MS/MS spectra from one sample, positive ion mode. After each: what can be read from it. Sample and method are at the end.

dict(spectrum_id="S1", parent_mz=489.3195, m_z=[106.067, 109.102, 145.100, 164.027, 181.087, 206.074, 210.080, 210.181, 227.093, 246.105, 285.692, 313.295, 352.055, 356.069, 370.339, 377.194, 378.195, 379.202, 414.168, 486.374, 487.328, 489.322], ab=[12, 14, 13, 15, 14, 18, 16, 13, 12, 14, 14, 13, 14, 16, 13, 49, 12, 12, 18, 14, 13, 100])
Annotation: Small ions: 109.102 C8H13+. No formula scored well. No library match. Retention time: 560 s.

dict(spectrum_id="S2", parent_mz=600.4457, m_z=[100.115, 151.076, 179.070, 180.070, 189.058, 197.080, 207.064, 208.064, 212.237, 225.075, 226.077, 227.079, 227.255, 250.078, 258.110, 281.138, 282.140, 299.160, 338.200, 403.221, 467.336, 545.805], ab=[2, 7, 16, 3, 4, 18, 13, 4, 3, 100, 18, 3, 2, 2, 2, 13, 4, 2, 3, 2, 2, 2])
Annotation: Ion C33H62NO8+, likely [M+NH4]+ of C33H58O8; structure open. Retention time: 615 s.
Peak assignments: 281.138 = C15H21O5+; 225.075 = C11H13O5+; 207.064 = C11H11O4+; 197.080 = C10H13O4+; 179.070 = C10H11O3+; 151.076 = C9H11O2+

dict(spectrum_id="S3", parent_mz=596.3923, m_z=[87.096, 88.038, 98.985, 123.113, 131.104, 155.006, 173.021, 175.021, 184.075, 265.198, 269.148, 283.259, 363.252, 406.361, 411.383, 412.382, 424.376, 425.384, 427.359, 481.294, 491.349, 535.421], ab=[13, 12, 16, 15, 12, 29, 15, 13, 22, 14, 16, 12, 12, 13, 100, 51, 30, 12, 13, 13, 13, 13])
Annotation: Likely the lipid LPS 23:0 (C29H58NO9P, [M+H]+). Retention time: 561 s.
Peak assignments: 491.349 = C26H52O6P+; 424.376 = C26H50NO3+; 411.383 = C26H51O3+; 265.198 = C13H29O5+; 173.021 = C3H10O6P+; 98.985 = H4O4P+; 88.038 = C3H6NO2+

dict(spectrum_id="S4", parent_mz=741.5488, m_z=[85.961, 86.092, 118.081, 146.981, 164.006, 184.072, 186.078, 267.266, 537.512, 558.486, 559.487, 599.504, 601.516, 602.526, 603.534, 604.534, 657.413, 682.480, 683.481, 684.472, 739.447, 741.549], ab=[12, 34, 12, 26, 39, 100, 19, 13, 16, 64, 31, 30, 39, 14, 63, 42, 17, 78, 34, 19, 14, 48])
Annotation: Ion formula probably C39H79N2NaO7P+. This scan alone may not settle the call. Retention time: 542 s.
Peak assignments: 741.549 = C39H79N2NaO7P+ precursor; 682.480 = C36H70NNaO7P+ (loss of C3H9N); 602.526 = C35H73NO4P+; 267.266 = C18H35O+; 146.981 = C2H5NaO4P+

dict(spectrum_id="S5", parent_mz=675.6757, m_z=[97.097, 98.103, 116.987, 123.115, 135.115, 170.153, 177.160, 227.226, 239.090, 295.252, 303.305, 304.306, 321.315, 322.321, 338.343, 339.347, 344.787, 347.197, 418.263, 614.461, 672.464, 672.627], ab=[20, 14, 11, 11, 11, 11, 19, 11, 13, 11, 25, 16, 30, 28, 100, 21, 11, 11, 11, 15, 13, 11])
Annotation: Ion formula probably C44H87N2O2+. This scan alone may not settle the call. Retention time: 596 s.
Peak assignments: 338.343 = C22H44NO+; 321.315 = C22H41O+; 303.305 = C22H39+; 177.160 = C8H21N2O2+; 170.153 = C10H20NO+; 123.115 = C9H15+

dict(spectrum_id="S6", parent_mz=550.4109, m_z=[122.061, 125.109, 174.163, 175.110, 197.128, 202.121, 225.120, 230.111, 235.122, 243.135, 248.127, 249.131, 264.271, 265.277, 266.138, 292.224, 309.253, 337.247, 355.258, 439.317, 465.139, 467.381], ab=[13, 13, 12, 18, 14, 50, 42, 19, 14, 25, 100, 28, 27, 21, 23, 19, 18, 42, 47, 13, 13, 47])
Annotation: Ion formula probably C32H56NO6+. Retention time: 593 s.

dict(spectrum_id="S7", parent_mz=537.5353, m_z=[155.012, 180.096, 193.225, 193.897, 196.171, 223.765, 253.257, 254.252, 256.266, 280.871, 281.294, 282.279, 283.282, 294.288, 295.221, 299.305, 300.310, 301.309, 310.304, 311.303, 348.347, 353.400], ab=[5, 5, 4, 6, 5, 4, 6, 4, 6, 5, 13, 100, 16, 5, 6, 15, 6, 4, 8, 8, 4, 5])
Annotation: Ion formula probably C34H69N2O2+. Retention time: 642 s.
Peak assignments: 311.303 = C19H39N2O+; 299.305 = C18H39N2O+; 282.279 = C18H36NO+; 281.294 = C18H37N2+
Possible structures for C34H68N2O2 [M+H]+ (probability): N-[2-(hexadecanoylamino)ethyl]hexadecanamide, CCCCCCCCCCCCCCCC(=O)NCCNC(=O)CCCCCCCCCCCCCCC: 0.29; none of these: 0.71

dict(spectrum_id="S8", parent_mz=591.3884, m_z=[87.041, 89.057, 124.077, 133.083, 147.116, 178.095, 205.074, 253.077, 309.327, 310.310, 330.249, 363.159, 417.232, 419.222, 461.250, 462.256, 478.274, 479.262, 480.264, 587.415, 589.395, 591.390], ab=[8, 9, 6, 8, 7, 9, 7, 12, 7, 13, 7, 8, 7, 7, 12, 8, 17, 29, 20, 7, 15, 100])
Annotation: Ion formula probably C34H55O8+. This scan alone may not settle the call. Retention time: 575 s.

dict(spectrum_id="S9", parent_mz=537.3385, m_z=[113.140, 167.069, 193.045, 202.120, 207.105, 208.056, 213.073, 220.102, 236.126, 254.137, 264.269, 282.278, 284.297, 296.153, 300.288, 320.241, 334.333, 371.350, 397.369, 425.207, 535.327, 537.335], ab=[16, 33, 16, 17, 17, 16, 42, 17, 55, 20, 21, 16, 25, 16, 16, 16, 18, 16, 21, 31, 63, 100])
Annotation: Ion formula probably C28H50NaO8+. The call may need more than this one scan. Retention time: 550 s.

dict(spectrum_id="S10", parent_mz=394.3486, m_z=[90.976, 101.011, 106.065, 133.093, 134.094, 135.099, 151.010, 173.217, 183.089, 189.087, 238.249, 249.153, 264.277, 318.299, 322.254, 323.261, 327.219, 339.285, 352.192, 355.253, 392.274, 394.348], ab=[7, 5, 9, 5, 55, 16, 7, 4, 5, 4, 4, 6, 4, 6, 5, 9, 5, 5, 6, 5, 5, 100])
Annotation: Ion formula probably C28H44N+. Retention time: 636 s.

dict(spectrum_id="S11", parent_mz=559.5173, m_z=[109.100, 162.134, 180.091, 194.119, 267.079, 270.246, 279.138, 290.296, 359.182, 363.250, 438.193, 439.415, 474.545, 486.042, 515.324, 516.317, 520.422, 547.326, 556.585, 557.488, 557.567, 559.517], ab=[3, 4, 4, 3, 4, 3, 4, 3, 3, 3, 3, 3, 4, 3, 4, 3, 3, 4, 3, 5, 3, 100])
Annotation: Ion formula probably C34H68N2NaO2+. Another ion of the same compound would help confirm this. Retention time: 642 s.

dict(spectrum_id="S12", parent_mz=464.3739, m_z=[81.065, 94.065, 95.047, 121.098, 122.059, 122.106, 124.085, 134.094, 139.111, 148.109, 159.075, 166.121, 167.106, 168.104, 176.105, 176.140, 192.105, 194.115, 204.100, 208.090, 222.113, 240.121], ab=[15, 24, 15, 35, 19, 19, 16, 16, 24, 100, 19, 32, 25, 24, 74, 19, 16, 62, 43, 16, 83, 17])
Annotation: Ion formula probably C28H50NO4+. Retention time: 594 s.
Peak assignments: 240.121 = C12H18NO4+; 222.113 = C12H16NO3+; 204.100 = C12H14NO2+; 167.106 = C10H15O2+; 166.121 = C10H16NO+; 139.111 = C9H15O+

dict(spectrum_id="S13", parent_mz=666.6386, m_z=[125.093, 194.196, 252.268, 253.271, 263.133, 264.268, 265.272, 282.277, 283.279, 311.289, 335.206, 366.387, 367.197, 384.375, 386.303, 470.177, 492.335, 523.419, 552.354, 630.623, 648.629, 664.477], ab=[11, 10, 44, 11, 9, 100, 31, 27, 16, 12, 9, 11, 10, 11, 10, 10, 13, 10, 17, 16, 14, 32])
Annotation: Likely the lipid Cer 42:1;O3 (C42H83NO4, [M+H]+). Retention time: 640 s.

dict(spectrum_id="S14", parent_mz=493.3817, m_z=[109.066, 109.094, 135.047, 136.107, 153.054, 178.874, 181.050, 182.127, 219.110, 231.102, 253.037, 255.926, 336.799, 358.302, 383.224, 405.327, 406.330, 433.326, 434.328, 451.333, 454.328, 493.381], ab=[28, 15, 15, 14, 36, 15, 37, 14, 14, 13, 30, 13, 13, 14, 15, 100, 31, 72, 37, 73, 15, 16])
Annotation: Precursor loses C3H6 to 451.333. Small ions: 109.066 C7H9O+. No formula scored well. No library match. Retention time: 628 s.

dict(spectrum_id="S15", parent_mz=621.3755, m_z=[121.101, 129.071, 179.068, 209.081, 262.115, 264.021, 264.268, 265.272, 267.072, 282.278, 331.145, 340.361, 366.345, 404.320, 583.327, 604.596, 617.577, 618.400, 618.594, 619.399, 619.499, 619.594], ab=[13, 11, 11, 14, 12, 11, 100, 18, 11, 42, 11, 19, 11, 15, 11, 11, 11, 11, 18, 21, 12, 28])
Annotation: Ion formula probably C33H58KO8+. Another ion of the same compound would help confirm this. Some main peaks are unassigned, so the spectrum may be mixed. Retention time: 620 s.

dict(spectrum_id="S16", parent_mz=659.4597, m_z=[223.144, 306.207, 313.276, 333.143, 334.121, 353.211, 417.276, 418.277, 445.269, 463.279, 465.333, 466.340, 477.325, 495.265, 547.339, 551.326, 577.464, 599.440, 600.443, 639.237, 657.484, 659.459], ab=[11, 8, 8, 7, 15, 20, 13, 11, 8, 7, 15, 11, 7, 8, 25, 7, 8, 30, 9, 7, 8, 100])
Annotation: Ion C36H64N2NaO7+, likely [M+Na]+ of C36H64N2O7; structure open. This scan alone may not settle the call. Retention time: 584 s.
Peak assignments: 659.459 = C36H64N2NaO7+ precursor; 477.325 = C25H46N2NaO5+; 445.269 = C23H38N2NaO5+; 417.276 = C24H37N2O4+; 353.211 = C23H29O3+; 306.207 = C18H28NO3+

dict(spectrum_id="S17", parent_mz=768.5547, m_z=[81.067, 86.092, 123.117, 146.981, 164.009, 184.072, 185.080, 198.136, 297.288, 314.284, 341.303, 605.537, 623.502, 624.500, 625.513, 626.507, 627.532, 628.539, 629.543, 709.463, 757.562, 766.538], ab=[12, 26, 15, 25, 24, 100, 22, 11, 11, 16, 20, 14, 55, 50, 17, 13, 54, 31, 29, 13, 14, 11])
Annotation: Ion formula probably C43H79NO8P+. Retention time: 564 s.
Peak assignments: 628.539 = C37H75NO4P+; 627.532 = C41H71O4+; 341.303 = C21H41O3+; 314.284 = C22H36N+; 185.080 = C9H13O4+; 164.009 = C4H7NO4P+; 123.117 = C9H15+

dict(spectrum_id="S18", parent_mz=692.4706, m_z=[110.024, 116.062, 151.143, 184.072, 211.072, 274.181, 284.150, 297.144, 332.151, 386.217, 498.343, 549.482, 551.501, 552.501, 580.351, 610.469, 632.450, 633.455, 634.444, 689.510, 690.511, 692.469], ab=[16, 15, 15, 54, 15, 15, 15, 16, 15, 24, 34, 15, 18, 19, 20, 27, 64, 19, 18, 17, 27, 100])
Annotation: Precursor loses C2H4O2 to 632.450. Small ions: 110.024 C5H4NO2+. No formula scored well. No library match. Retention time: 600 s.

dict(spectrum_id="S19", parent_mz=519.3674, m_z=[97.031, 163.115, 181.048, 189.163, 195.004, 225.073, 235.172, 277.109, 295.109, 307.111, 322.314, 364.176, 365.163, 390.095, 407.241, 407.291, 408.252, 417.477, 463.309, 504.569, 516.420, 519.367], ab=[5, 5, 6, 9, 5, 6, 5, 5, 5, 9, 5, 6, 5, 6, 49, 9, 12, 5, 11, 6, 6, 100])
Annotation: Ion formula probably C29H52NaO6+. This scan alone may not settle the call. Retention time: 625 s.

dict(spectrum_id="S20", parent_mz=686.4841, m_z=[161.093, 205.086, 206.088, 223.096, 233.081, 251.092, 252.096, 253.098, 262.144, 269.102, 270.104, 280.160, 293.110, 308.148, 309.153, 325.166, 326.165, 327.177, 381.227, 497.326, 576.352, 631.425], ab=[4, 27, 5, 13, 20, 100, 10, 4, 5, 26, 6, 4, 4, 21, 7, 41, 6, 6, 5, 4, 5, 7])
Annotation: Ion formula probably C37H68NO10+. Another ion of the same compound would help confirm this. Retention time: 611 s.
Peak assignments: 381.227 = C21H33O6+; 327.177 = C17H27O6+; 308.148 = C16H22NO5+; 269.102 = C13H17O6+; 262.144 = C15H20NO3+; 251.092 = C13H15O5+; 233.081 = C13H13O4+; 223.096 = C12H15O4+; 205.086 = C12H13O3+

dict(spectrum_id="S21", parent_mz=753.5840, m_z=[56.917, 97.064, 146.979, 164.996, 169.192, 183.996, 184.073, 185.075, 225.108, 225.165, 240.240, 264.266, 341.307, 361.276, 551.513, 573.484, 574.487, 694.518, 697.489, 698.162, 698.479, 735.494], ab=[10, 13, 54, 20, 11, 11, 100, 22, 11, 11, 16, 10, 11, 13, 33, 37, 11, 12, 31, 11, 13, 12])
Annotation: Ion formula probably C43H82N2O6P+. This scan alone may not settle the call. Retention time: 550 s.

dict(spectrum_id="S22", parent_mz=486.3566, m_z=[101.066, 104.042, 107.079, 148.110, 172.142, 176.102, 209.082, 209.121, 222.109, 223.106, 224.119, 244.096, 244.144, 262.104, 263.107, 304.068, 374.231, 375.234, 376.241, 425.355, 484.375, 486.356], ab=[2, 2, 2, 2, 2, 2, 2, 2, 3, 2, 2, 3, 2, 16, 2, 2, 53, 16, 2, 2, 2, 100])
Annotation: Ion formula probably C28H49NNaO4+. Another ion of the same compound would help confirm this. Retention time: 594 s.
Peak assignments: 486.356 = C28H49NNaO4+ precursor; 374.231 = C20H33NNaO4+; 222.109 = C10H17NNaO3+; 209.082 = C11H13O4+

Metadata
Species named by the depositors: Homo sapiens
Instrument: maXis
Preparation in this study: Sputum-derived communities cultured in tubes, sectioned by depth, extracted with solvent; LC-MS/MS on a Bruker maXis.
Treatment: untreated
Material: sputum culture section
Project: 3D WinCF Tubes
MassIVE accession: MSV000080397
